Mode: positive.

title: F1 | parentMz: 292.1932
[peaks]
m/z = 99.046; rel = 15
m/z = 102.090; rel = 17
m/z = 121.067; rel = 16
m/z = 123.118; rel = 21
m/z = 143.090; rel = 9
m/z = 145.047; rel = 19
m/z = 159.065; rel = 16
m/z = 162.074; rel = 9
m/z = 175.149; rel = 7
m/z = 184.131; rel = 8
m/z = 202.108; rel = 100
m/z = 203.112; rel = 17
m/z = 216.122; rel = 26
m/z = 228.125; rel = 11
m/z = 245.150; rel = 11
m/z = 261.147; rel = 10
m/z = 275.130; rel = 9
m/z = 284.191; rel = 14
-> Low-mass fragments fit 123.118 C9H15+. Formula: undetermined. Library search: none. Retention 258 s.

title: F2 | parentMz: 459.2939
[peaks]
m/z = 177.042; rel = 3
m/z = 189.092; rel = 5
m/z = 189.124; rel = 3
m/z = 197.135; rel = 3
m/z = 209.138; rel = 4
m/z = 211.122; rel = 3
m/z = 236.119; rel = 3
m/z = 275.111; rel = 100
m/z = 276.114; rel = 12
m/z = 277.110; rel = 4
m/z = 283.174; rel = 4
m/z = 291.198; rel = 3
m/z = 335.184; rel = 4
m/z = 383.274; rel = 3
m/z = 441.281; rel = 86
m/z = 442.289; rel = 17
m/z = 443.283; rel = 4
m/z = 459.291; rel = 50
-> C22H44NaO8+; most likely C22H44O8 as [M+Na]+. No structure assigned. Retention 298 s.
Assigned peaks: m/z 189.092 C12H13O2+; m/z 209.138 C9H21O5+; m/z 275.111 C10H20NaO7+; m/z 441.281 C22H42NaO7+ (loss of H2O); m/z 459.291 C22H44NaO8+ (precursor)

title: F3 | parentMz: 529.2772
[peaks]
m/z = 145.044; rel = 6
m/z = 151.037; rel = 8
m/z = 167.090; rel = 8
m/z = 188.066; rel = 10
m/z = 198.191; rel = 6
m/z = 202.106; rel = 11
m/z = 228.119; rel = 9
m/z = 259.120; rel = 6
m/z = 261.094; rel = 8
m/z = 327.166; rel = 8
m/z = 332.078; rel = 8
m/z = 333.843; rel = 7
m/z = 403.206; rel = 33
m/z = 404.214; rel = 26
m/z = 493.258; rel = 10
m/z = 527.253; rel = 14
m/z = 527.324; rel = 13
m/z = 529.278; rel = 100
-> Precursor loses 2 H2O to 493.258. Formula: undetermined. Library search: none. Retention 256 s.

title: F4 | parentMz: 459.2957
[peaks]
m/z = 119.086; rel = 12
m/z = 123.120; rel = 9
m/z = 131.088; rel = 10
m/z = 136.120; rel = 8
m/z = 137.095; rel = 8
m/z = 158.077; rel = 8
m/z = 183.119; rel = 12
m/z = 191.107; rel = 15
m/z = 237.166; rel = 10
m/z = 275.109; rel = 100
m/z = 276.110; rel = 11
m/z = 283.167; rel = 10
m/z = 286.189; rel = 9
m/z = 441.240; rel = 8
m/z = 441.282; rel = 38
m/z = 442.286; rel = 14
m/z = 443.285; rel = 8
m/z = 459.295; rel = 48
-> Ion formula probably C22H44NaO8+. This scan alone may not settle the call. Retention 295 s.

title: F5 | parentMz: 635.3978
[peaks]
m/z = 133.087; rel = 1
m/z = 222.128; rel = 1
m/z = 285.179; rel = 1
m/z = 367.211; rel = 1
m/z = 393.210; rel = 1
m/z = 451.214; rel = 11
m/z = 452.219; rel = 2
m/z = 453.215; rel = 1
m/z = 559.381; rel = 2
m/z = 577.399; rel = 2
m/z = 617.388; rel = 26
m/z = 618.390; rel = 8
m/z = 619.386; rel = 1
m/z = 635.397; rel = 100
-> Precursor loses H2O to 617.388. Candidate ion formulas, none certain: C39H55O7+ (score 0.57, explains 76%). If right, neutral C39H54O7, [M+H]+. Assuming C39H55O7+: main product ions: 617.388 C39H53O6+, 559.381 C37H51O4+, 451.214 C27H31O6+, 393.210 C25H29O4+. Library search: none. Retention 300 s.

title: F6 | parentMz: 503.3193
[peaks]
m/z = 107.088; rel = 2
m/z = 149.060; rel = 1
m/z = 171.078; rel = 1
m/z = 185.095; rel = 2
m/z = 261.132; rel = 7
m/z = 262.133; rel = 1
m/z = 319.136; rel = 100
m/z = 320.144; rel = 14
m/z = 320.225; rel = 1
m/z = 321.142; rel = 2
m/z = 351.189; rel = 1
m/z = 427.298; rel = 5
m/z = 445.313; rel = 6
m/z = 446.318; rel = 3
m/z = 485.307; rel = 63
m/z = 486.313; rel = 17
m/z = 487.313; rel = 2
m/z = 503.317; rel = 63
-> C24H48NaO9+; most likely C24H48O9 as [M+Na]+. No structure assigned. Retention 296 s.
Assigned peaks: m/z 261.132 C10H22NaO6+; m/z 319.136 C12H24NaO8+; m/z 445.313 C22H46NaO7+ (loss of C2H2O2); m/z 485.307 C24H46NaO8+ (loss of H2O); m/z 503.317 C24H48NaO9+ (precursor)

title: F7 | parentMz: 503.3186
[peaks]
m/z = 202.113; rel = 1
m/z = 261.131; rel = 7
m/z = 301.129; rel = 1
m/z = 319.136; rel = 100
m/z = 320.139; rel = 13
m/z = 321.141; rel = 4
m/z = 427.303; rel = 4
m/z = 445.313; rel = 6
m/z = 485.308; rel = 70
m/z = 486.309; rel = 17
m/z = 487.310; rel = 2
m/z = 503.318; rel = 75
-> C24H48NaO9+; most likely C24H48O9 as [M+Na]+. No structure assigned. Retention 299 s.
Assigned peaks: m/z 261.131 C10H22NaO6+; m/z 319.136 C12H24NaO8+; m/z 427.303 C22H44NaO6+ (loss of C2H4O3); m/z 445.313 C22H46NaO7+ (loss of C2H2O2); m/z 485.308 C24H46NaO8+ (loss of H2O); m/z 503.318 C24H48NaO9+ (precursor)

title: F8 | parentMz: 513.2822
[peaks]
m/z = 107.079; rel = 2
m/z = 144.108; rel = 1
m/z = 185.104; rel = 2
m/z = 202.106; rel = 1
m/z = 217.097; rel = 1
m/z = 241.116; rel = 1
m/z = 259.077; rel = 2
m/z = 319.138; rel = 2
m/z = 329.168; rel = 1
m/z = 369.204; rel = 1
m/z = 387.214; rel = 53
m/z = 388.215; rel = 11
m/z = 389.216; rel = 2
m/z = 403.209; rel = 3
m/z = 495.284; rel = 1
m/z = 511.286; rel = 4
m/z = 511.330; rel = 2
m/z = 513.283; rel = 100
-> Ion formula probably C28H42NaO7+. This scan alone may not settle the call. Retention 281 s.
Assigned peaks: m/z 387.214 C21H32NaO5+; m/z 403.209 C21H32NaO6+; m/z 513.283 C28H42NaO7+ (precursor)

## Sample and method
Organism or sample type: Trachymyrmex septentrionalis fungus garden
Mass spectrometer: maXis
This injection: method: C18 reversed phase, ESI positive, maXis Q-TOF; material: fungus garden; extract: dichloromethane:methanol 2:1
Dataset: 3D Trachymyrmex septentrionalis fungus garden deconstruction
Keywords: Trachymyrmex septentrionalis, Fungus garden
